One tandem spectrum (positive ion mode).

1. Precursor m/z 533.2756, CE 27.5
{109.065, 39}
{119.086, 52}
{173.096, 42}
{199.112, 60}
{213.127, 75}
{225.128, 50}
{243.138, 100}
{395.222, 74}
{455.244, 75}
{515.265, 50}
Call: Neutral losses: H2O to 515.265. Tentative composition C29H41O9+. Estimated probability 0.62.

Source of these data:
Species named by the depositors: Melia azedarach
Mass spectrometer: Q Exactive
Project: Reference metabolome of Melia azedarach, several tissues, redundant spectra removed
